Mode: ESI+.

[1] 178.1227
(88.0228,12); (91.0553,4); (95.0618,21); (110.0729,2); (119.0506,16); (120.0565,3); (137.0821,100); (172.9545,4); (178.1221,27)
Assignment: The ion is C11H16NO+. A better scan would help confirm this. (p = 0.94). Retention time: 0.3 min.
Structure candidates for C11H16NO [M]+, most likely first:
- (2-formylphenyl)methyl-trimethylazanium, C[N+](C)(C)Cc1ccccc1C=O 0.27
- trimethyl-(4-methylbenzoyl)azanium, Cc1ccc(C(=O)[N+](C)(C)C)cc1 0.07
- (4-formylphenyl)methyl-trimethylazanium, C[N+](C)(C)Cc1ccc(C=O)cc1 0.05
- [(E)-2-(4-hydroxyphenyl)ethenyl]-trimethylazanium, C[N+](C)(C)C=Cc1ccc(O)cc1 0.04
- (3-formylphenyl)methyl-trimethylazanium, C[N+](C)(C)Cc1cccc(C=O)c1 0.03
- not listed 0.54
Assigned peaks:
- 119.0506 C8H7O+ (C3H9N lost)
- 178.1221 C11H16NO+ (precursor)

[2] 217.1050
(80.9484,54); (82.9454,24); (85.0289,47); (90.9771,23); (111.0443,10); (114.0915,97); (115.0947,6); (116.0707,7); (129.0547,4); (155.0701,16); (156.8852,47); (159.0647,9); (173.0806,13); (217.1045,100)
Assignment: [M+Na]+ of C9H14N4O; best candidate, uncertain: Azimexon, CC(C)(N1CC1C#N)N1CC1C(N)=O. A better scan would help confirm this. (p = 0.56). Retention time: 0.3 min.
Structure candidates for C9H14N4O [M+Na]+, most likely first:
- Azimexon, CC(C)(N1CC1C#N)N1CC1C(N)=O 0.56
- not listed 0.44
Assigned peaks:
- 114.0915 C6H12NO+ (C3H2N3Na lost)
- 159.0647 C6H8N4Na+ (C3H6O lost)
- 217.1045 C9H14N4NaO+ (precursor)

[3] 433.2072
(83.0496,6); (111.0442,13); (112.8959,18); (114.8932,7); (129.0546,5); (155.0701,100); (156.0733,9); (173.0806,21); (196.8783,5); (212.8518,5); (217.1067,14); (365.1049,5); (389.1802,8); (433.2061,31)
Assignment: [M+H]+ of C20H32O10; best candidate, uncertain: 1,4,7,14,17,20-hexaoxacyclohexacosane-8,13,21,26-tetrone, O=C1CCCCC(=O)OCCOCCOC(=O)CCCCC(=O)OCCOCCO1. Likely class: Carboxylic acids and derivatives. (p = 0.65). Retention time: 0.4 min.
Structure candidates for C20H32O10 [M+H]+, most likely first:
- 1,4,7,14,17,20-hexaoxacyclohexacosane-8,13,21,26-tetrone, O=C1CCCCC(=O)OCCOCCOC(=O)CCCCC(=O)OCCOCCO1 0.65
- not listed 0.35
Assigned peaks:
- 83.0496 C5H7O+
- 111.0442 C6H7O2+
- 129.0546 C6H9O3+
- 217.1067 C10H17O5+
- 389.1802 C18H29O9+ (C2H4O lost)
- 433.2061 C20H33O10+ (precursor)

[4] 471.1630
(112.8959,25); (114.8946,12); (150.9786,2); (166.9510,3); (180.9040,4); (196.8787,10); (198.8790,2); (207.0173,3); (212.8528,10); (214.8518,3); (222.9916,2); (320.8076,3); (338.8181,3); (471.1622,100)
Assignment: Best ion formula, uncertain: C20H32KO10+. Another ion of the same compound would help confirm this. Retention time: 0.4 min.

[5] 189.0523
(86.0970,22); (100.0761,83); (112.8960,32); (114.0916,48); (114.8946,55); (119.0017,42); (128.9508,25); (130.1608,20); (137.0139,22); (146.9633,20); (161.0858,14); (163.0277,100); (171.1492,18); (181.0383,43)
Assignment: No formula scored well. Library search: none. Retention time: 0.4 min.

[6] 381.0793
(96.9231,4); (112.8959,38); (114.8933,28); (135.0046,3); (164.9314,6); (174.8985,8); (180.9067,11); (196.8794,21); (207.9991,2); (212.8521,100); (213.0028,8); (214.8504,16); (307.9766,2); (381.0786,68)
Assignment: Reads as inorganic or metal-containing ion. (p = 0.80). Retention time: 0.4 min.

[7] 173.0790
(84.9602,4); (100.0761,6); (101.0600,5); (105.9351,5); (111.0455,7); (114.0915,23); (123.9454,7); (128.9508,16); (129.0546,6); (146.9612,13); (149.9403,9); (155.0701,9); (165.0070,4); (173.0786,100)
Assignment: No formula scored well. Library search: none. Retention time: 0.4 min.

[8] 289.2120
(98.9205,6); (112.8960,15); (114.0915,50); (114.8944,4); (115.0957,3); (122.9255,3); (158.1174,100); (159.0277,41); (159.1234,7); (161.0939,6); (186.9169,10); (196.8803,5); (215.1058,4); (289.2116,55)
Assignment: Ion C14H29N2O4+, likely [M+H]+ of C14H28N2O4; structure open. (p = 0.79). Retention time: 0.5 min.
Assigned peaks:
- 114.0915 C6H12NO+ (C8H17NO3 lost)
- 158.1174 C8H16NO2+ (C6H13NO2 lost)
- 161.0939 C6H13N2O3+ (C8H16O lost)
- 289.2116 C14H29N2O4+ (precursor)

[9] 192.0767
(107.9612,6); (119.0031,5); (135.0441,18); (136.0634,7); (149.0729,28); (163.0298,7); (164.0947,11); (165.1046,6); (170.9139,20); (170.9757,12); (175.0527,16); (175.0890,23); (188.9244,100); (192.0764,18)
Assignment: The ion is C9H10N3O2+. A better scan would help confirm this. Some main peaks are unassigned, so the spectrum may be mixed. Retention time: 0.5 min.

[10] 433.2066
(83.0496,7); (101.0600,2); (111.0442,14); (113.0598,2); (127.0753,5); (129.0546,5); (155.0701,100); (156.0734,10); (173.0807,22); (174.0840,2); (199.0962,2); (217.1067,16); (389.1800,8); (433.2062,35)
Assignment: [M+H]+ of C20H32O10; best candidate, uncertain: 1,4,7,14,17,20-hexaoxacyclohexacosane-8,13,21,26-tetrone, O=C1CCCCC(=O)OCCOCCOC(=O)CCCCC(=O)OCCOCCO1. Likely class: Carboxylic acids and derivatives. (p = 0.67). Retention time: 0.5 min.
Structure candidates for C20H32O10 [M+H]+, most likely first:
- 1,4,7,14,17,20-hexaoxacyclohexacosane-8,13,21,26-tetrone, O=C1CCCCC(=O)OCCOCCOC(=O)CCCCC(=O)OCCOCCO1 0.67
- not listed 0.33
Assigned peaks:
- 83.0496 C5H7O+
- 111.0442 C6H7O2+
- 127.0753 C7H11O2+
- 129.0546 C6H9O3+
- 217.1067 C10H17O5+
- 389.1800 C18H29O9+ (C2H4O lost)
- 433.2062 C20H33O10+ (precursor)

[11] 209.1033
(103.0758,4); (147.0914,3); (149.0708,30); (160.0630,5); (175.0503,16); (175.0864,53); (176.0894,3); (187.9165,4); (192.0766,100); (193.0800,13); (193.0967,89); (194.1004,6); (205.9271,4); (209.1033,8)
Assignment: Ion C9H13N4O2+, likely [M+H]+ of C9H12N4O2; structure open. Some main peaks are unassigned, so the spectrum may be mixed. Retention time: 0.5 min.

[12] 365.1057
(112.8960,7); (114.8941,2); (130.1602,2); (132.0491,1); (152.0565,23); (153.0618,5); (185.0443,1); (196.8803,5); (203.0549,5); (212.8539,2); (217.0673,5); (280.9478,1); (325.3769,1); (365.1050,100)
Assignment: The ion is C12H22NaO11+. A better scan would help confirm this. Retention time: 0.5 min.

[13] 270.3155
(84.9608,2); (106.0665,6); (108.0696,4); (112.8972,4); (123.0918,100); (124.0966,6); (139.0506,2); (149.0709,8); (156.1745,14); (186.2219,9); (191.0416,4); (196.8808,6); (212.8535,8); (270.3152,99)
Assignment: Best ion formula, uncertain: C18H40N+. A better scan would help confirm this. Retention time: 0.5 min.

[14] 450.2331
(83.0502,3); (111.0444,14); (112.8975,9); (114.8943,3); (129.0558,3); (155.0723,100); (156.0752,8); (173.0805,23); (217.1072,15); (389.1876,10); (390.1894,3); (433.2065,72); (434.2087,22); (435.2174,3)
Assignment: Likely 1,4,7,14,17,20-hexaoxacyclohexacosane-8,13,21,26-tetrone, O=C1CCCCC(=O)OCCOCCOC(=O)CCCCC(=O)OCCOCCO1 (C20H32O10, [M+NH4]+). Likely class: Carboxylic acids and derivatives. (p = 0.73). Retention time: 0.5 min.
Structure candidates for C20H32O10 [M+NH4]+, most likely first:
- 1,4,7,14,17,20-hexaoxacyclohexacosane-8,13,21,26-tetrone, O=C1CCCCC(=O)OCCOCCOC(=O)CCCCC(=O)OCCOCCO1 0.73
- not listed 0.27
Assigned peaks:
- 111.0444 C6H7O2+
- 217.1072 C10H17O5+
- 433.2065 C20H33O10+ (NH3 lost)

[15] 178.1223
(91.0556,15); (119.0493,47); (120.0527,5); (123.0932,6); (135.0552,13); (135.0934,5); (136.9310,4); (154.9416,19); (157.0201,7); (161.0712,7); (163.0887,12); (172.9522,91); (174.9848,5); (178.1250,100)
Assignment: Best ion formula, uncertain: C11H16NO+. Retention time: 0.5 min.

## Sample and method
Organism: Homo sapiens
MS platform: Q Exactive
Preparation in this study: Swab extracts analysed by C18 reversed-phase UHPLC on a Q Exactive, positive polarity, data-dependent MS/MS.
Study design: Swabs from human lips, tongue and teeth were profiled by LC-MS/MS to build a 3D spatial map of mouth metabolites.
Material: mouth swab
Method: C18 RP-UHPLC, Q Exactive, positive mode
Study: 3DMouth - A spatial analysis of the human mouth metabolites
Tags: Human, Swab, Mouth, Teeth
